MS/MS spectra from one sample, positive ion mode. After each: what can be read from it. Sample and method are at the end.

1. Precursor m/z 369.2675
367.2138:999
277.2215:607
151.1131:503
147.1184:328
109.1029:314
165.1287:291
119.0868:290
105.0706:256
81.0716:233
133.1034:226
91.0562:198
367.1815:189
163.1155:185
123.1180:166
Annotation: C21H37O5+; most likely C21H36O5 as [M+H]+. No structure assigned. tR 4.5 min.
Annotated peaks: m/z 277.2215 C18H29O2+; m/z 165.1287 C11H17O+; m/z 151.1131 C10H15O+; m/z 147.1184 C11H15+; m/z 133.1034 C10H13+; m/z 123.1180 C9H15+; m/z 119.0868 C9H11+; m/z 109.1029 C8H13+; m/z 105.0706 C8H9+; m/z 91.0562 C7H7+; m/z 81.0716 C6H9+

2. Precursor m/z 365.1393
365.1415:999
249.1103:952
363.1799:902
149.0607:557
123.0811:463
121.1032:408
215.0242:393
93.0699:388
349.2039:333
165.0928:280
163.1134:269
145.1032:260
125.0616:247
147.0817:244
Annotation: Best ion formula, uncertain: C20H22NaO5+. Another ion of the same compound would help confirm this. tR 4.1 min.
Annotated peaks: m/z 365.1415 C20H22NaO5+ (precursor); m/z 249.1103 C12H18NaO4+; m/z 165.0928 C10H13O2+; m/z 163.1134 C11H15O+; m/z 149.0607 C9H9O2+; m/z 147.0817 C10H11O+; m/z 145.1032 C11H13+; m/z 125.0616 C7H9O2+; m/z 123.0811 C8H11O+; m/z 121.1032 C9H13+

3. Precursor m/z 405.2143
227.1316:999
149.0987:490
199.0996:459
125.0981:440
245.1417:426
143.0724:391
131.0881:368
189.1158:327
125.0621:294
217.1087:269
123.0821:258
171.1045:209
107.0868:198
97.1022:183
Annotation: Best ion formula, uncertain: C19H33O9+. tR 4.4 min.
Annotated peaks: m/z 245.1417 C12H21O5+; m/z 227.1316 C12H19O4+; m/z 217.1087 C10H17O5+; m/z 199.0996 C10H15O4+; m/z 171.1045 C9H15O3+; m/z 149.0987 C10H13O+; m/z 143.0724 C7H11O3+; m/z 131.0881 C10H11+; m/z 125.0981 C8H13O+; m/z 125.0621 C7H9O2+; m/z 123.0821 C8H11O+; m/z 107.0868 C8H11+; m/z 97.1022 C7H13+

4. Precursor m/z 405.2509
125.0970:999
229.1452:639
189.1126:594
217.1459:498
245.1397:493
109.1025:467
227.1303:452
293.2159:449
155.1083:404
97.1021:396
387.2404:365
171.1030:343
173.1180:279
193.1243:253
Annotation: Best ion formula, uncertain: C20H37O8+. tR 4.7 min.
Annotated peaks: m/z 387.2404 C20H35O7+; m/z 293.2159 C18H29O3+; m/z 245.1397 C12H21O5+; m/z 229.1452 C12H21O4+; m/z 227.1303 C12H19O4+; m/z 217.1459 C11H21O4+; m/z 193.1243 C12H17O2+; m/z 189.1126 C9H17O4+; m/z 173.1180 C9H17O3+; m/z 171.1030 C9H15O3+; m/z 155.1083 C9H15O2+; m/z 125.0970 C8H13O+; m/z 109.1025 C8H13+; m/z 97.1021 C7H13+

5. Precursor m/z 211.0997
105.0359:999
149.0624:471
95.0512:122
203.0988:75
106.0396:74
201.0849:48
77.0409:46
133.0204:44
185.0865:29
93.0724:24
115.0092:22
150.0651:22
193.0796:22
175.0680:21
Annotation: Tentative formulas, best first: C8H19O4S+ (score 0.23, explains 57%). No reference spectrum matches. tR 4.2 min.

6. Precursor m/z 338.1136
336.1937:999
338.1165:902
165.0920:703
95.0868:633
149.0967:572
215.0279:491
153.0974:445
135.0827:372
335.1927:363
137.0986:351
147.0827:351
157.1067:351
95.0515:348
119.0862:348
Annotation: Low-mass fragments fit 95.0868 C7H11+, 95.0515 C6H7O+. Formula: undetermined. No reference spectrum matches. tR 4.2 min.

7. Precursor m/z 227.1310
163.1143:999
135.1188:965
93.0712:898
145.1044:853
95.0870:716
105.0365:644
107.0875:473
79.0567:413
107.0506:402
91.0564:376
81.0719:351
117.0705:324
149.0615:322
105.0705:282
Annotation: C12H19O4+; most likely C12H18O4 as [M+H]+. No structure assigned. A better scan would help confirm this. tR 4.1 min.
Annotated peaks: m/z 163.1143 C11H15O+; m/z 149.0615 C9H9O2+; m/z 135.1188 C10H15+; m/z 117.0705 C9H9+; m/z 107.0875 C8H11+; m/z 107.0506 C7H7O+; m/z 105.0705 C8H9+; m/z 95.0870 C7H11+; m/z 93.0712 C7H9+; m/z 91.0564 C7H7+; m/z 81.0719 C6H9+; m/z 79.0567 C6H7+

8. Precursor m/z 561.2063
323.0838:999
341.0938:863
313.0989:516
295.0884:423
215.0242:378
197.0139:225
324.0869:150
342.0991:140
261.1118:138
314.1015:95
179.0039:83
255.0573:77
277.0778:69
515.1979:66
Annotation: Tentative formulas, best first: C27H33N2O11+ (score 0.24, explains 96%). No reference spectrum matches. tR 4.6 min.

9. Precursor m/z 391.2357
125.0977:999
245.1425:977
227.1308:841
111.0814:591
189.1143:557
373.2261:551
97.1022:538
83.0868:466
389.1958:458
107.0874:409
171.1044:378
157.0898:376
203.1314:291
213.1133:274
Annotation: Best ion formula, uncertain: C19H35O8+. tR 4.4 min.
Annotated peaks: m/z 373.2261 C19H33O7+; m/z 245.1425 C12H21O5+; m/z 227.1308 C12H19O4+; m/z 213.1133 C11H17O4+; m/z 203.1314 C10H19O4+; m/z 189.1143 C9H17O4+; m/z 171.1044 C9H15O3+; m/z 125.0977 C8H13O+; m/z 111.0814 C7H11O+; m/z 107.0874 C8H11+; m/z 97.1022 C7H13+; m/z 83.0868 C6H11+

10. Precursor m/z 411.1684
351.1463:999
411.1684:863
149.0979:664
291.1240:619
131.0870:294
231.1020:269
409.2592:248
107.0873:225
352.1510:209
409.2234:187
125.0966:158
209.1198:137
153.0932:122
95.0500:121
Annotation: Precursor loses C2H4O2 to 351.1463. Low-mass fragments fit 107.0873 C8H11+. Tentative formulas, best first: C20H27O9+ (score 0.16, explains 86%). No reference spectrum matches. tR 4.4 min.

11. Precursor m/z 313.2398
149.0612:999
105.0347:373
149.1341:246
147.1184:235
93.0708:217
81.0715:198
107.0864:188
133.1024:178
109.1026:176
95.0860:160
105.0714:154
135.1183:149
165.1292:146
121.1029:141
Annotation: Best ion formula, uncertain: C18H33O4+. tR 4.7 min.
Annotated peaks: m/z 165.1292 C11H17O+; m/z 149.1341 C11H17+; m/z 149.0612 C9H9O2+; m/z 147.1184 C11H15+; m/z 135.1183 C10H15+; m/z 133.1024 C10H13+; m/z 121.1029 C9H13+; m/z 109.1026 C8H13+; m/z 107.0864 C8H11+; m/z 105.0714 C8H9+; m/z 105.0347 C7H5O+; m/z 95.0860 C7H11+; m/z 93.0708 C7H9+; m/z 81.0715 C6H9+

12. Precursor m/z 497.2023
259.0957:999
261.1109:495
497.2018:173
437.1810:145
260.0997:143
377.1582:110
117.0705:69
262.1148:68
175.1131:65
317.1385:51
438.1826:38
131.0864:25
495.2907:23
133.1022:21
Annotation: Best ion formula, uncertain: C22H34NaO11+. A better scan would help confirm this. tR 4.8 min.
Annotated peaks: m/z 497.2018 C22H34NaO11+ (precursor); m/z 437.1810 C20H30NaO9+; m/z 317.1385 C16H22NaO5+; m/z 261.1109 C13H18NaO4+; m/z 175.1131 C12H15O+; m/z 117.0705 C9H9+

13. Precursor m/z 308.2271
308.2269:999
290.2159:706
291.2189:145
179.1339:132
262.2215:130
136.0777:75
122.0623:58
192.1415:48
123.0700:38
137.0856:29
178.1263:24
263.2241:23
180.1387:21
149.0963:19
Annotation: Precursor loses H2O to 290.2159, CH2O2 to 262.2215. Formula: undetermined. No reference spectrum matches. tR 4.2 min.

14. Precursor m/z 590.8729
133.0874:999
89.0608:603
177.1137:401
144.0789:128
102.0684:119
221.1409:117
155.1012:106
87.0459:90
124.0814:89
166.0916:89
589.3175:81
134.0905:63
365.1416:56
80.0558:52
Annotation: Low-mass fragments fit 89.0608 C4H9O2+, 87.0459 C4H7O2+. Possible markers: 89.0608 (polyethylene glycol unit). Formula: undetermined. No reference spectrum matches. tR 4.1 min.

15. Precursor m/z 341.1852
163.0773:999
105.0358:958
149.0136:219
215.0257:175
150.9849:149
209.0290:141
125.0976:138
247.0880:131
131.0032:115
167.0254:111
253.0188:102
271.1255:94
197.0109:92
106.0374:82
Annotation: Formula: undetermined. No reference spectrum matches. tR 4.5 min.

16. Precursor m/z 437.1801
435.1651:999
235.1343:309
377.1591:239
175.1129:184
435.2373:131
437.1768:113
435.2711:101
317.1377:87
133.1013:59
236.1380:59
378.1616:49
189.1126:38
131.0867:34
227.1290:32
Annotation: C20H30NaO9+; most likely C20H30O9 as [M+Na]+. No structure assigned. tR 4.8 min.

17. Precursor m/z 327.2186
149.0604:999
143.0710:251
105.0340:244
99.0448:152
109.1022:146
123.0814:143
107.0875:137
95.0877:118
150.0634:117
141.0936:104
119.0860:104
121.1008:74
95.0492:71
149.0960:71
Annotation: C18H31O5+; most likely C18H30O5 as [M+H]+. No structure assigned. tR 4.8 min.
Annotated peaks: m/z 149.0960 C10H13O+; m/z 149.0604 C9H9O2+; m/z 143.0710 C7H11O3+; m/z 141.0936 C8H13O2+; m/z 123.0814 C8H11O+; m/z 121.1008 C9H13+; m/z 119.0860 C9H11+; m/z 109.1022 C8H13+; m/z 107.0875 C8H11+; m/z 105.0340 C7H5O+; m/z 99.0448 C5H7O2+; m/z 95.0877 C7H11+; m/z 95.0492 C6H7O+

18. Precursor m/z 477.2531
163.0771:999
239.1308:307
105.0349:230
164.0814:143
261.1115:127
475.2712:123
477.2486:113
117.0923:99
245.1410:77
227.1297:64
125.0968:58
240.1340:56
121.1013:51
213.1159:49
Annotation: Ion formula C26H37O8+; adduct and structure open. A better scan would help confirm this. tR 4.7 min.
Annotated peaks: m/z 477.2486 C26H37O8+ (precursor); m/z 261.1115 C15H17O4+; m/z 245.1410 C12H21O5+; m/z 239.1308 C13H19O4+; m/z 227.1297 C12H19O4+; m/z 213.1159 C11H17O4+; m/z 163.0771 C10H11O2+; m/z 125.0968 C8H13O+; m/z 121.1013 C9H13+; m/z 117.0923 C6H13O2+; m/z 105.0349 C7H5O+
Chance of each structure for C13H18O4 [2M+H]+: 0.27 1-(2-hydroxypropoxy)propan-2-yl benzoate, CC(O)COCC(C)OC(=O)c1ccccc1; 0.10 3-(3-hydroxypropoxy)propyl benzoate, O=C(OCCCOCCCO)c1ccccc1; 0.06 1-(1-hydroxypropan-2-yloxy)propan-2-yl benzoate, CC(CO)OCC(C)OC(=O)c1ccccc1; 0.05 2-(2-hydroxypropoxy)propyl benzoate, CC(O)COC(C)COC(=O)c1ccccc1; 0.52 other

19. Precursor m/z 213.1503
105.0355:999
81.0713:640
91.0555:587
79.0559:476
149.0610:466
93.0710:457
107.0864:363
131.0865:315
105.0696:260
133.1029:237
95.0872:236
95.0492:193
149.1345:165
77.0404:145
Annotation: Ion formula C12H21O3+; adduct and structure open. A better scan would help confirm this. tR 4.7 min.
Annotated peaks: m/z 149.1345 C11H17+; m/z 133.1029 C10H13+; m/z 131.0865 C10H11+; m/z 107.0864 C8H11+; m/z 105.0696 C8H9+; m/z 105.0355 C7H5O+; m/z 95.0872 C7H11+; m/z 95.0492 C6H7O+; m/z 93.0710 C7H9+; m/z 91.0555 C7H7+; m/z 81.0713 C6H9+; m/z 79.0559 C6H7+; m/z 77.0404 C6H5+

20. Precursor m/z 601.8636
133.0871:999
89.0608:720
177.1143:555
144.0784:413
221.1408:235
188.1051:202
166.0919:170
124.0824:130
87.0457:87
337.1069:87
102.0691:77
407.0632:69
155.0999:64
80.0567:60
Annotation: Low-mass fragments fit 89.0608 C4H9O2+, 87.0457 C4H7O2+. Possible markers: 89.0608 (polyethylene glycol unit). Formula: undetermined. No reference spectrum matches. tR 4.1 min.

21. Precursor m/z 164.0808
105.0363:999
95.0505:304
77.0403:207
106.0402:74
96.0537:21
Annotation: Ion formula C10H11O2+; adduct and structure open. What was isolated is the M+1 isotope of that ion. tR 4.5 min.

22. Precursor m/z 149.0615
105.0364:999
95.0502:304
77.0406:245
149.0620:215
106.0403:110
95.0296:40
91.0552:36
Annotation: Best ion formula, uncertain: C9H9O2+. A better scan would help confirm this. Some main peaks are unassigned, so the spectrum may be mixed. tR 4.6 min.

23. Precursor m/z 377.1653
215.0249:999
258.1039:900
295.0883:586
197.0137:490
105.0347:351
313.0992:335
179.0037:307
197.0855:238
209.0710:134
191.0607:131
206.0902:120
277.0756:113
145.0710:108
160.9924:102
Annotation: Tentative formulas, best first: C18H25N4O3S+ (score 0.18, explains 97%). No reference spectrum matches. tR 4.6 min.

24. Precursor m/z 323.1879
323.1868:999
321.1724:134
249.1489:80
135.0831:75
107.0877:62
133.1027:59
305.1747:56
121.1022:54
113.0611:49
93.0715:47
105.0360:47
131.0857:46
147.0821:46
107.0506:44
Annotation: Best ion formula, uncertain: C18H27O5+. tR 4.1 min.
Annotated peaks: m/z 323.1868 C18H27O5+ (precursor); m/z 305.1747 C18H25O4+; m/z 249.1489 C15H21O3+; m/z 147.0821 C10H11O+; m/z 135.0831 C9H11O+; m/z 133.1027 C10H13+; m/z 131.0857 C10H11+; m/z 121.1022 C9H13+; m/z 113.0611 C6H9O2+; m/z 107.0877 C8H11+; m/z 107.0506 C7H7O+; m/z 105.0360 C7H5O+; m/z 93.0715 C7H9+
Chance of each structure for C18H26O5 [M+H]+: 0.14 O=C(O)CC1CCC2(CC1)OOC1(O2)C2CC3CC(C2)CC1C3; 0.86 other

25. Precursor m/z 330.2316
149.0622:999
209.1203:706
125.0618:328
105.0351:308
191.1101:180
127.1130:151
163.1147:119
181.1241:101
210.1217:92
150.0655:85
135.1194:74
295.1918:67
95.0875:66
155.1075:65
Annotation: C17H32NO5+; most likely C17H28O5 as [M+NH4]+. No structure assigned. A better scan would help confirm this. tR 4.3 min.
Annotated peaks: m/z 295.1918 C17H27O4+; m/z 181.1241 C11H17O2+; m/z 163.1147 C11H15O+; m/z 155.1075 C9H15O2+; m/z 149.0622 C9H9O2+; m/z 135.1194 C10H15+; m/z 127.1130 C8H15O+; m/z 125.0618 C7H9O2+; m/z 105.0351 C7H5O+; m/z 95.0875 C7H11+

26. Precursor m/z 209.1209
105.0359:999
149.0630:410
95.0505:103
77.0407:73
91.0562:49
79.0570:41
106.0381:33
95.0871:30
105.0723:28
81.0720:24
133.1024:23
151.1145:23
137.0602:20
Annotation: Tentative formulas, best first: C9H21O3S+ (score 0.42, explains 71%). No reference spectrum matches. tR 4.2 min.

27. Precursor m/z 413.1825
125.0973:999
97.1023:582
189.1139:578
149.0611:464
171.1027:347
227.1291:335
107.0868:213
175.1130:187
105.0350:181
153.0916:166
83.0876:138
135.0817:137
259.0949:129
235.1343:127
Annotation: C20H29O9+; most likely C20H28O9 as [M+H]+. No structure assigned. A better scan would help confirm this. tR 4.8 min.
Annotated peaks: m/z 235.1343 C14H19O3+; m/z 227.1291 C12H19O4+; m/z 189.1139 C9H17O4+; m/z 175.1130 C12H15O+; m/z 171.1027 C9H15O3+; m/z 153.0916 C9H13O2+; m/z 149.0611 C9H9O2+; m/z 135.0817 C9H11O+; m/z 125.0973 C8H13O+; m/z 107.0868 C8H11+; m/z 105.0350 C7H5O+; m/z 97.1023 C7H13+; m/z 83.0876 C6H11+

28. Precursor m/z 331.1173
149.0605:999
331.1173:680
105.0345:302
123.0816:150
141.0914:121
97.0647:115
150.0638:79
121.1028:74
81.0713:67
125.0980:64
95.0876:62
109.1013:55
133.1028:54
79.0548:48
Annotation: Best ion formula, uncertain: C18H19O6+. A better scan would help confirm this. tR 4.8 min.
Annotated peaks: m/z 331.1173 C18H19O6+ (precursor); m/z 149.0605 C9H9O2+; m/z 141.0914 C8H13O2+; m/z 133.1028 C10H13+; m/z 125.0980 C8H13O+; m/z 123.0816 C8H11O+; m/z 121.1028 C9H13+; m/z 109.1013 C8H13+; m/z 105.0345 C7H5O+; m/z 97.0647 C6H9O+; m/z 95.0876 C7H11+; m/z 81.0713 C6H9+; m/z 79.0548 C6H7+

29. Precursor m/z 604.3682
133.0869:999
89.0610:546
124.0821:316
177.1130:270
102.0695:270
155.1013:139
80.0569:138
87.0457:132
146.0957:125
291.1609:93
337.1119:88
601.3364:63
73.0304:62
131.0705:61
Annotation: Low-mass fragments fit 89.0610 C4H9O2+, 87.0457 C4H7O2+, 73.0304 C3H5O2+. Possible markers: 89.0610 (polyethylene glycol unit). Formula: undetermined. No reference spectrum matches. tR 4.1 min.

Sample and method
Organism: Homo sapiens
Mass spectrometer: maXis
Preparation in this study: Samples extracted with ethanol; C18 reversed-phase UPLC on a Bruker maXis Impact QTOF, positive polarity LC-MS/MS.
Material: oral cavity swab
Method: C18 RP-UPLC maXis Impact positive mode
Clinical group: healthy late preterm infant
Tags: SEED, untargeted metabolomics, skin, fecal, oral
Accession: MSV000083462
